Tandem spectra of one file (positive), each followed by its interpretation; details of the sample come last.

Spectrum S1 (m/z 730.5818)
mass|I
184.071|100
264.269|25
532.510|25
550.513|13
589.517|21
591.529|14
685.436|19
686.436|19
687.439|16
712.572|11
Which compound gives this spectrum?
Neutral losses: H2O to 712.572. It comes off at 11.4 min.

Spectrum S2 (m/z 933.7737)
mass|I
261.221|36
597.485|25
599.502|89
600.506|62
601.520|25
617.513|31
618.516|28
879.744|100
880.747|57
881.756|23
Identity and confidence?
Ion formula probably C57H105O9+. It comes off at 11.8 min.
Peak formulas, by exact mass: 261.221 = C18H29O+ | 599.502 = C39H67O4+ | 601.520 = C39H69O4+ | 617.513 = C39H69O5+ | 879.744 = C57H99O6+ (3 H2O lost) | 880.747 = C57H100O6+•

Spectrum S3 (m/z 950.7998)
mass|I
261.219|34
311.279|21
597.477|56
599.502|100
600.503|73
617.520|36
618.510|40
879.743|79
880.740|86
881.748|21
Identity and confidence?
Ion formula probably C57H108NO9+. This scan alone may not settle the call. It comes off at 12.0 min.

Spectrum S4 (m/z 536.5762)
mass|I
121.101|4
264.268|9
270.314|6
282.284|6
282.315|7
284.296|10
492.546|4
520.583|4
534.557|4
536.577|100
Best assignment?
Ion formula probably C36H74NO+. It comes off at 12.6 min.

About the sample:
Species named by the depositors: Pseudomonas aeruginosa group
Mass spectrometer: maXis
This injection: material: sputum culture in artificial CF medium; setting: pH 7.5; health: cystic fibrosis
Study: WinCF pH Experiments
Tags: cystic fibrosis
Repository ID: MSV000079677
